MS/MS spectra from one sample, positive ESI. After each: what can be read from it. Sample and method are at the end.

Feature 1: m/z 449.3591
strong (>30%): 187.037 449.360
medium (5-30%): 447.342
Tentative composition C28H49O4+. This ion alone may not settle the call. Observed at 12.4 min.

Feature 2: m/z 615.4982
strong (>30%): 615.498 [C37H68NaO5+ (precursor)]
medium (5-30%): 319.226
weak (<5%): 121.103 163.148 [C12H19+] 167.145 245.224 263.236 265.255 283.264 [C18H35O2+] 284.263 295.264 [C19H35O2+] 296.265 297.240 298.248 320.227 321.241 323.255 [C18H36NaO3+] 545.452 612.505 612.581 613.483 613.587
Tentative composition C37H68NaO5+. This scan alone may not settle the call. (p = 0.73). Observed at 13.5 min.

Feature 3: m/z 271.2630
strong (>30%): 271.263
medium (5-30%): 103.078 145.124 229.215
C17H35O2+; most likely C17H34O2 as [M+H]+. No structure assigned. Observed at 14.2 min.

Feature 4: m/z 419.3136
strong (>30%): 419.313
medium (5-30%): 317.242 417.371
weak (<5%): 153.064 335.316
Tentative composition C24H44NaO4+. This scan alone may not settle the call. Observed at 11.2 min.

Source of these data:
Source: Homo sapiens
Acquired on: maXis
Study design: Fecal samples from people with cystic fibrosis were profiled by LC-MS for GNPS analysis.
Material: feces
Clinical group: cystic fibrosis
Data set: CF Fecal study
